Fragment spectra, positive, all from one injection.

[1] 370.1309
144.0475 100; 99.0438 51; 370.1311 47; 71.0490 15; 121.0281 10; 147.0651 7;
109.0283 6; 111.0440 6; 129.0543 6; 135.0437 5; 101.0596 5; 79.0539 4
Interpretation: Ranked ion formulas (unconfirmed): C17H24NO6S+ (97% of fragment height). Assuming C17H24NO6S+: fragments: 147.0651 C6H11O4+, 144.0475 C6H10NOS+, 135.0437 C8H7O2+, 129.0543 C6H9O3+, 121.0281 C7H5O2+, 111.0440 C6H7O2+, 109.0283 C6H5O2+, 101.0596 C5H9O2+, 99.0438 C5H7O2+, 79.0539 C6H7+, 71.0490 C4H7O+. Retention time: 44 s.

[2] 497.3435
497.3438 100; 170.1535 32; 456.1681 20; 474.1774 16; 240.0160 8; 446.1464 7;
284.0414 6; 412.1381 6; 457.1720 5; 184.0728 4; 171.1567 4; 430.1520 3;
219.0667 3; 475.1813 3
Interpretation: Fragments with one fitting formula: 170.1535 C10H20NO+. Retention time: 451 s.

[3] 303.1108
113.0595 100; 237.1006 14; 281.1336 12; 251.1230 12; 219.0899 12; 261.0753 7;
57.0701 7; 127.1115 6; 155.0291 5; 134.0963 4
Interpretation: Fragments with one fitting formula: 127.1115 C8H15O+, 113.0595 C6H9O2+, 57.0701 C4H9+. Retention time: 282 s.

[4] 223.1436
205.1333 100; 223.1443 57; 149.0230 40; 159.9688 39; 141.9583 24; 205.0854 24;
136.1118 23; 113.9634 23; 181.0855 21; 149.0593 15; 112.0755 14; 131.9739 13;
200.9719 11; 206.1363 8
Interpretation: Composition C12H19N2O2+; not identified further. Retention time: 133 s.

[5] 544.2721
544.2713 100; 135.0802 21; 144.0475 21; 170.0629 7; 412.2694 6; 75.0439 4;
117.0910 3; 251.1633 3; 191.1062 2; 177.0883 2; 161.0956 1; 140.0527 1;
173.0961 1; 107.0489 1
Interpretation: Ranked ion formulas (unconfirmed): C30H42NO6S+ (93% of fragment height). Assuming C30H42NO6S+: peaks explained: 412.2694 C22H38NO6+, 251.1633 C15H23O3+, 191.1062 C12H15O2+, 173.0961 C12H13O+, 170.0629 C8H12NOS+, 161.0956 C11H13O+, 144.0475 C6H10NOS+, 140.0527 C7H10NS+, 135.0802 C9H11O+, 117.0910 C6H13O2+, 107.0489 C7H7O+, 75.0439 C3H7O2+. Retention time: 295 s.

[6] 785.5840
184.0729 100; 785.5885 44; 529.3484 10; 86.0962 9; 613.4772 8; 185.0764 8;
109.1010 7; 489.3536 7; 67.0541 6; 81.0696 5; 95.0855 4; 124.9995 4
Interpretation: Fragments with one fitting formula: 109.1010 C8H13+, 86.0962 C5H12N+, 81.0696 C6H9+, 67.0541 C5H7+. Retention time: 654 s.

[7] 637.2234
637.2234 100 C32H38NaO12+ (precursor); 440.1430 47 C22H25NaO8+•; 425.1203 9 C21H22NaO8+; 441.1473 7; 177.0531 2
Interpretation: [M+Na]+ of C32H38O12; a weak lead is COc1ccc(C(O)C(CO)Oc2c(OC)cc(C3OCC4C(c5cc(OC)c(O)c(OC)c5)OCC34)cc2OC)cc1O or something close to it. Likely class: Furanoid lignans. Retention time: 258 s.
Possible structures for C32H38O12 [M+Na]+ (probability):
buddlenol C, COc1cc(C(O)C(CO)Oc2c(OC)cc(C3OCC4C(c5cc(OC)c(O)c(OC)c5)OCC34)cc2OC)ccc1O 0.30
COc1ccc(C(O)C(CO)Oc2c(OC)cc(C3OCC4C(c5cc(OC)c(O)c(OC)c5)OCC34)cc2OC)cc1O 0.07
COc1cc(C2OCC3C(c4cc(OC)c(OC(CO)C(O)c5cccc(O)c5OC)c(OC)c4)OCC23)cc(OC)c1O 0.07
COc1cc(C(O)C(OC)Oc2c(OC)cc(C3OCC4C(c5cc(OC)c(O)c(OC)c5)OCC34)cc2OC)ccc1O 0.06
COc1cc(C(O)C(CO)Oc2c(OC)cc(C3OC(c4cc(OC)c(O)c(OC)c4)C4COCC34)cc2OC)ccc1O 0.03
other 0.47

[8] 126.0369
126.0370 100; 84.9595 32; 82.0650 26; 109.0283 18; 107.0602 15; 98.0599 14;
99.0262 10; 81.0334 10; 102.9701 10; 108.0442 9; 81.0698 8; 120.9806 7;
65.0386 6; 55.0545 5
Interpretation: Best ion formula, uncertain: C6H8NS+. Retention time: 27 s.

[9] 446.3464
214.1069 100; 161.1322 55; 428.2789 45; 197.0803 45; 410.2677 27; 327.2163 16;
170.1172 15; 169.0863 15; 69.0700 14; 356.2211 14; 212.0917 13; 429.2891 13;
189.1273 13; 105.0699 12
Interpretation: Fragments with one fitting formula: 170.1172 C9H16NO2+, 161.1322 C12H17+, 105.0699 C8H9+, 69.0700 C5H9+. Retention time: 495 s.

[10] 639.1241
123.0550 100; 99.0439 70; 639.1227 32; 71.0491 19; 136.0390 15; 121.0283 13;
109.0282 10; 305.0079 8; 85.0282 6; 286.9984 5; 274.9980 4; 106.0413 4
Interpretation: Fragments with one fitting formula: 123.0550 C6H7N2O+, 109.0282 C6H5O2+, 99.0439 C5H7O2+, 85.0282 C4H5O2+, 71.0491 C4H7O+. Ranked ion formulas (unconfirmed): C33H23N2O12+ (94% of fragment height). Retention time: 208 s.

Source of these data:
Mass spectrometer: Q Exactive
Method: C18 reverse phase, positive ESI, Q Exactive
Run type: blank
Title: Chemical and Genetic Fungal Diversity
Keywords: LCMS, ALTERNARIA
